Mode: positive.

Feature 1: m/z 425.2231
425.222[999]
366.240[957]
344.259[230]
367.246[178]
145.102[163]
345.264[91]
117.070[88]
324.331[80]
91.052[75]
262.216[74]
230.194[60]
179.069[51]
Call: Fragments with one fitting formula: 145.102 C11H13+, 117.070 C9H9+. Observed at 367 s.

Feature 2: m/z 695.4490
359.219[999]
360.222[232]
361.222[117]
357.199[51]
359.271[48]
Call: Formula candidates: C35H68O11P+, score 0.13. Observed at 213 s.

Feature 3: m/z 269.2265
269.226[999] "C20H29+ (precursor)"
213.163[427] "C16H21+ (C4H8 lost)"
171.116[360] "C13H15+ (C7H14 lost)"
173.132[350] "C13H17+ (C7H12 lost)"
157.102[270] "C12H13+"
199.148[237] "C15H19+ (C5H10 lost)"
159.116[212] "C12H15+"
105.070[210] "C8H9+"
145.100[204] "C11H13+"
147.116[191] "C11H15+"
161.130[179]
267.211[155]
119.085[147] "C9H11+"
214.169[140]
227.177[137]
201.164[136] "C15H21+ (C5H8 lost)"
143.086[132] "C11H11+"
131.087[128]
185.130[123]
187.149[116]
156.095[114]
200.152[110]
121.099[104]
175.150[103]
215.170[103]
184.120[101]
109.101[100] "C8H13+"
186.139[100]
197.128[95]
133.101[87] "C10H13+"
144.087[83]
130.079[81]
183.119[81]
142.076[80]
149.131[79]
174.136[74]
Call: Best ion formula, uncertain: C20H29+. Observed at 392 s.

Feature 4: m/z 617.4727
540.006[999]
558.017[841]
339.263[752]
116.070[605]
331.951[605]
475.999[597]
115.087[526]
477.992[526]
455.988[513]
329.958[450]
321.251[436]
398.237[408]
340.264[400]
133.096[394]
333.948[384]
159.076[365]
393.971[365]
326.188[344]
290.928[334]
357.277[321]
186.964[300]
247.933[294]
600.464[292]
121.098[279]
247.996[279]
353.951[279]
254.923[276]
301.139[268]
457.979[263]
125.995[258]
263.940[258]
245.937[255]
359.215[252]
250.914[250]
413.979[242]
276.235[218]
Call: Fragments with one fitting formula: 159.076 C6H11N2O3+, 116.070 C5H10NO2+, 115.087 C5H11N2O+. Observed at 222 s.

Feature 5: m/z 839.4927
839.490[999] "C46H72NaO12+ (precursor)"
583.249[273] "C30H40NaO10+"
584.250[140]
339.286[109] "C19H40NaO3+"
270.990[99] "C4H8NaO12+"
379.286[98] "C23H39O4+"
737.486[96] "C41H69O11+"
836.648[93]
617.516[91] "C39H69O5+"
177.112[81]
501.324[76]
753.482[67] "C41H69O12+ (C5H3Na lost)"
433.290[67]
173.084[57]
301.212[56] "C18H30NaO2+"
314.280[55]
618.515[53]
Call: Best ion formula, uncertain: C46H72NaO12+. Observed at 698 s.

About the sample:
Sample origin: Cyanobacteria
Instrument: maXis
Data set: Cyanobacteria Plate 32 33 34
Tags: cyanobacterial extracts
